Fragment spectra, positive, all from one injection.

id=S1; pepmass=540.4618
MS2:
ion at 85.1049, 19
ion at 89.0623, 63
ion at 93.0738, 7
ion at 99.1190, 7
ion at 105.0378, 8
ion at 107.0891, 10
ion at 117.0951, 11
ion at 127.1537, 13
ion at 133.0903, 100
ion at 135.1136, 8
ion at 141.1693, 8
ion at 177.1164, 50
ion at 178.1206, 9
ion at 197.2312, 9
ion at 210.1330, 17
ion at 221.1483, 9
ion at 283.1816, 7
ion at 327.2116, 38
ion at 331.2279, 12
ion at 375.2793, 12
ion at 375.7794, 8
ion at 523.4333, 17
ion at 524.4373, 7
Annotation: Best ion formula, uncertain: C32H62NO5+. A better scan would help confirm this. Confidence 0.69. tR 473 s.
Assigned peaks: 523.4333 C32H59O5+; 210.1330 C8H20NO5+

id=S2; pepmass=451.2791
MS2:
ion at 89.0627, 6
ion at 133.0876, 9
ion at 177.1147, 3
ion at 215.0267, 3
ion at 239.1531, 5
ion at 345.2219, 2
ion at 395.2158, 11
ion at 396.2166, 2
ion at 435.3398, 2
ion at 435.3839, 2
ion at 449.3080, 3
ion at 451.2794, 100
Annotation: Best ion formula, uncertain: C27H40NaO4+. Another ion of the same compound would help confirm this. tR 474 s.

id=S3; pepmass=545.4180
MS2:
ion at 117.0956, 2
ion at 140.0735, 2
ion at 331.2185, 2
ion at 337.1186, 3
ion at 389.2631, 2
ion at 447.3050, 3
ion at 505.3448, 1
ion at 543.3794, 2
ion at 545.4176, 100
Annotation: Best ion formula, uncertain: C32H58NaO5+. Another ion of the same compound would help confirm this. tR 476 s.

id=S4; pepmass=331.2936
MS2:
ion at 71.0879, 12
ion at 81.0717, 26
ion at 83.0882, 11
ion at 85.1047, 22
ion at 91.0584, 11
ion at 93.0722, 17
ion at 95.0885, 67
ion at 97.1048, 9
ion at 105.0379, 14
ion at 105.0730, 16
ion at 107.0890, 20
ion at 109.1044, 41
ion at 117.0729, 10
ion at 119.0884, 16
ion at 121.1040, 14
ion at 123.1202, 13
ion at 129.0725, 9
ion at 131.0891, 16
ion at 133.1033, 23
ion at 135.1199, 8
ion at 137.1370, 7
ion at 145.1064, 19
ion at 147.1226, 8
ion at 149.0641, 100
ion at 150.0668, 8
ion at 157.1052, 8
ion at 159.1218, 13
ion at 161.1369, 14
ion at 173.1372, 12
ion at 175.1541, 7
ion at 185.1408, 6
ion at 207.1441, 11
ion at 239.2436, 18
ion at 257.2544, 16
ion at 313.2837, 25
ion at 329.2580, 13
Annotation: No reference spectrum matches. No confident formula. Precursor loses H2O to 313.2837. Low-mass fragments fit 81.0717 C6H9+. tR 477 s.

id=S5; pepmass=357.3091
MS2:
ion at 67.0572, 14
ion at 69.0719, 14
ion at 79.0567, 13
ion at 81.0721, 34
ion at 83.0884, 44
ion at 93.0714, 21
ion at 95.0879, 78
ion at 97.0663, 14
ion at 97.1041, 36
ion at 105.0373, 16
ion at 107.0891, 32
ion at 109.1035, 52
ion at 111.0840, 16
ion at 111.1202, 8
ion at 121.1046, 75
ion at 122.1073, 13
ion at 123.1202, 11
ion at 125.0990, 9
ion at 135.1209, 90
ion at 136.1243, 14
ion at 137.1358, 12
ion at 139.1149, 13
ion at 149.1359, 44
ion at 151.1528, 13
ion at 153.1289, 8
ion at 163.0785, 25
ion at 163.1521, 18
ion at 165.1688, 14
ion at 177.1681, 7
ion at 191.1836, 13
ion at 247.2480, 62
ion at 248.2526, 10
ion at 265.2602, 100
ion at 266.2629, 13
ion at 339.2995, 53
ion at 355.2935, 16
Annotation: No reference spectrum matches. No confident formula. Precursor loses H2O to 339.2995. Low-mass fragments fit 93.0714 C7H9+, 69.0719 C5H9+. tR 487 s.

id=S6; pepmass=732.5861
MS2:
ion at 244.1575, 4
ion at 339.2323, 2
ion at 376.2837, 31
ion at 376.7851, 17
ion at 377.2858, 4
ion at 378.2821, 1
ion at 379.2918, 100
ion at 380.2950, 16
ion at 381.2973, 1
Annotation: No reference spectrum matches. Candidate ion formulas, none certain: C41H83NO7P+ 0.24. tR 488 s.

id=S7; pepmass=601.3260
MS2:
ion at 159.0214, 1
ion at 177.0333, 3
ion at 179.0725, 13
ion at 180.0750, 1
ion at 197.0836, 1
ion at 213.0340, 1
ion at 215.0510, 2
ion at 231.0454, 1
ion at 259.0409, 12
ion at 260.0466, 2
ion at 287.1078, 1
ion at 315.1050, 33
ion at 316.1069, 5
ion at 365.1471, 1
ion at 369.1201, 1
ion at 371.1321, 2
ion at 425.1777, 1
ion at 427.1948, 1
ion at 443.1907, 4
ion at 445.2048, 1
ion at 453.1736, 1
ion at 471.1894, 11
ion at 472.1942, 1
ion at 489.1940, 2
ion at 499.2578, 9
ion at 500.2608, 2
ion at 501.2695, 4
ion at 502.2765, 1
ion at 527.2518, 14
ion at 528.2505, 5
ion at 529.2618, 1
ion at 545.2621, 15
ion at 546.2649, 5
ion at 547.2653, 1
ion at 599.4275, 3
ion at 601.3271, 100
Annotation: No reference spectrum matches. Candidate ion formulas, none certain: C30H49O12+ 0.11. Precursor loses C4H8 to 545.2621. tR 493 s.

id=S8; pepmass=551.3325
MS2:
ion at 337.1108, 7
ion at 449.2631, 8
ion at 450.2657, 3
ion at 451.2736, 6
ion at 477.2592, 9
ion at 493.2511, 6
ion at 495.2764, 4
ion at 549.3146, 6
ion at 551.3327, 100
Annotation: Likely formula C33H43FN2O4 ([M+H]+, ion C33H44FN2O4+). A better scan would help confirm this. Confidence 0.70. tR 507 s.
Ranked candidates for C33H43FN2O4 [M+H]+: 0.27 Cc1nc2c(cc(C3CCC(C)(C)CC3)n2C)c(-c2cc(F)c3c(c2C)CCCO3)c1C(OC(C)(C)C)C(=O)O; 0.73 other
Assigned peaks: 551.3327 C33H44FN2O4+ (precursor); 493.2511 C29H34FN2O4+; 477.2592 C29H34FN2O3+

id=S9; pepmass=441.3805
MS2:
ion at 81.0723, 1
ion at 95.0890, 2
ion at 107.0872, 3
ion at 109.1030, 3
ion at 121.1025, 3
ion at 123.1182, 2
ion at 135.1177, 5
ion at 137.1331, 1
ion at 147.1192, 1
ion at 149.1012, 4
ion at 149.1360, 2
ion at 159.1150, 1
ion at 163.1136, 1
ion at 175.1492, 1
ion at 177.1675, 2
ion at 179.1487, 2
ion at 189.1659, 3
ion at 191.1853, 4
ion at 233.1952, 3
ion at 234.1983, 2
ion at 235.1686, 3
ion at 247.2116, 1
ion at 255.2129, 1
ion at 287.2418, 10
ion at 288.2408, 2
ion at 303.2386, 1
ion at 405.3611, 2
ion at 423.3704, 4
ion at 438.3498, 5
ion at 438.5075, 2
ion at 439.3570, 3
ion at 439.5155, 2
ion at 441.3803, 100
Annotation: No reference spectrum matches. No confident formula. Precursor loses H2O to 423.3704, 2 H2O to 405.3611. Low-mass fragments fit 135.1177 C10H15+, 123.1182 C9H15+, 121.1025 C9H13+, 109.1030 C8H13+, 107.0872 C8H11+. tR 536 s.

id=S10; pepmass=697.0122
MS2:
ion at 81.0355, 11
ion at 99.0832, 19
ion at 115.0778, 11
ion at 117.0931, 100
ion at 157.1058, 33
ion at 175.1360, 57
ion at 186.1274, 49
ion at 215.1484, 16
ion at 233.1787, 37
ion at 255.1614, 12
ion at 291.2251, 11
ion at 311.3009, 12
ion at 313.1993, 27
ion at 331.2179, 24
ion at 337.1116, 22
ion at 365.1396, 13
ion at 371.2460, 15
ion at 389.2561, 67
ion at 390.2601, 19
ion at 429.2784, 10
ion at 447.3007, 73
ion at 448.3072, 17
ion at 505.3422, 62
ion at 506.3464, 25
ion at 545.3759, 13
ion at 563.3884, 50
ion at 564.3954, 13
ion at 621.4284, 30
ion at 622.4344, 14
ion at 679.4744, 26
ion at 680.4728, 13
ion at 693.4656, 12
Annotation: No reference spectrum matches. No confident formula. Low-mass fragments fit 117.0931 C6H13O2+, 81.0355 C5H5O+. tR 542 s.

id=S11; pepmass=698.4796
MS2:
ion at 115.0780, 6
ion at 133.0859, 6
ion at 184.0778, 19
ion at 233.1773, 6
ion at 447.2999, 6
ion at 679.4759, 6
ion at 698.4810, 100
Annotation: Best ion formula, uncertain: C38H69NO8P+. Confidence 0.65. tR 550 s.
Assigned peaks: 698.4810 C38H69NO8P+ (precursor); 184.0778 C12H10NO+

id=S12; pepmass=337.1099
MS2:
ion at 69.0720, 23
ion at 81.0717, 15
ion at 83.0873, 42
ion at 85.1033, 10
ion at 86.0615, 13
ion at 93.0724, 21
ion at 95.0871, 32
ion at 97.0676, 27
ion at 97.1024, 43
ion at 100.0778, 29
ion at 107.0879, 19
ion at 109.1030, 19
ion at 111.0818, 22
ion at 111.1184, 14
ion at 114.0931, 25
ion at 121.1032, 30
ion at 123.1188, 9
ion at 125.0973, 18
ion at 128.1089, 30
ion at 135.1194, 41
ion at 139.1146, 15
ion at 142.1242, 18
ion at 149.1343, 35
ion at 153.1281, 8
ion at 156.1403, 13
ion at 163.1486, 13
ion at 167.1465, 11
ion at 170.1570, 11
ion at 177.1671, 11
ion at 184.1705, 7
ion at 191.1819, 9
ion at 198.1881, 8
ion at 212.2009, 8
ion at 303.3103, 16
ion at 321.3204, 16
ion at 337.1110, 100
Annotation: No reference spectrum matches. No confident formula. Low-mass fragments fit 156.1403 C9H18NO+, 149.1343 C11H17+, 128.1089 C7H14NO+, 123.1188 C9H15+, 121.1032 C9H13+, 114.0931 C6H12NO+, 111.1184 C8H15+, 109.1030 C8H13+, 97.1024 C7H13+, 95.0871 C7H11+, 86.0615 C4H8NO+, 83.0873 C6H11+, 81.0717 C6H9+. tR 553 s.

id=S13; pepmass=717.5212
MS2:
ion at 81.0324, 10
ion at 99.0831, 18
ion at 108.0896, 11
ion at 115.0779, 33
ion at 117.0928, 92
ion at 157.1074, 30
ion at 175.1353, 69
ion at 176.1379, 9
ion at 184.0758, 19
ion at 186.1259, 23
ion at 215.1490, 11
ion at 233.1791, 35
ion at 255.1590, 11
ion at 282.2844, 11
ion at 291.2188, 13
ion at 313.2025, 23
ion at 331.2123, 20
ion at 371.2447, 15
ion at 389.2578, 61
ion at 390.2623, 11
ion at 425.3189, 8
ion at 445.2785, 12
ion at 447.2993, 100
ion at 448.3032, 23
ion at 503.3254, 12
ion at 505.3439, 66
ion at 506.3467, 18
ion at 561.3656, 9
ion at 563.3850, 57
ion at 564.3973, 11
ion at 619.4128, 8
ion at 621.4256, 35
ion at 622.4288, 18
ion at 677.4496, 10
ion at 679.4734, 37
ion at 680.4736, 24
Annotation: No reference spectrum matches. No confident formula. Low-mass fragments fit 117.0928 C6H13O2+. tR 554 s.

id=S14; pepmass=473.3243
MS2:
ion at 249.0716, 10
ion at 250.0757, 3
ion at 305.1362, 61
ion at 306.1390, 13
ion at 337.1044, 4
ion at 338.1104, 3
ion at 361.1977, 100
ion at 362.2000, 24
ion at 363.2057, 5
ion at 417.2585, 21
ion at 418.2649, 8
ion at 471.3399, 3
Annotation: Likely formula C29H45O3P ([M+H]+, ion C29H46O3P+). Much of the strong signal is not assigned to this ion. tR 559 s.

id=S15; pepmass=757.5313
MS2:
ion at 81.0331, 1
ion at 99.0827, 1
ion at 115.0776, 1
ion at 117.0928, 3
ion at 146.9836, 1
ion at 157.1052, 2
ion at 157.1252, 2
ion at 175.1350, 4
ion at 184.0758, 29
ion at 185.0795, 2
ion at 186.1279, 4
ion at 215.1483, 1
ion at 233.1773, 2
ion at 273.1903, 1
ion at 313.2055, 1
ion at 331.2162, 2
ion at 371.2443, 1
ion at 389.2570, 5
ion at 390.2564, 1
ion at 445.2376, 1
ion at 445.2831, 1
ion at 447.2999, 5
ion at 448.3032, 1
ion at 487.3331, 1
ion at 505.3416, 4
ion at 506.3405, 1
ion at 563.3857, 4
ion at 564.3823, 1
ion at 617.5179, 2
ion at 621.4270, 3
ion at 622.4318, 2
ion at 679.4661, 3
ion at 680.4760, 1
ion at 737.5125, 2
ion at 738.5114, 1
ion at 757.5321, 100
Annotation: Best ion formula, uncertain: C42H75N2NaO6P+. Another ion of the same compound would help confirm this. Confidence 0.81. tR 565 s.
Assigned peaks: 757.5321 C42H75N2NaO6P+ (precursor); 117.0928 C6H13O2+

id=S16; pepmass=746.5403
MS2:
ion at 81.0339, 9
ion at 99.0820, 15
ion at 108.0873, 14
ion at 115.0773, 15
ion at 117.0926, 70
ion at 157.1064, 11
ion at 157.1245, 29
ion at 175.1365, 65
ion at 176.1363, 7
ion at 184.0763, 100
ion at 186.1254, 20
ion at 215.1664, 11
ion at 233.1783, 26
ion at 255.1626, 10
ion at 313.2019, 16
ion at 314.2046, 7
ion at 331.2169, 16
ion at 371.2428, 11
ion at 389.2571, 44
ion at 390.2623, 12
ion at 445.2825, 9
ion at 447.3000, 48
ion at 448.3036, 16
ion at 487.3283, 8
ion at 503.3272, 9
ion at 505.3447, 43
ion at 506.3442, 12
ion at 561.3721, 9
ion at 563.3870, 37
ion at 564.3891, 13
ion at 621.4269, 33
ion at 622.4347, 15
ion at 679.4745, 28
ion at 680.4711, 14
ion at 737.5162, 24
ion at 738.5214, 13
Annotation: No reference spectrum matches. No confident formula. Low-mass fragments fit 115.0773 C6H11O2+. tR 565 s.

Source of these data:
Organism: Homo sapiens
Acquired on: maXis
Preparation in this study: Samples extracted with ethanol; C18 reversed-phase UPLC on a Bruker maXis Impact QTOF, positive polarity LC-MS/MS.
Clinical group: healthy late preterm infant
Method: C18 RP-UPLC maXis Impact positive mode
Material: feces
Keywords: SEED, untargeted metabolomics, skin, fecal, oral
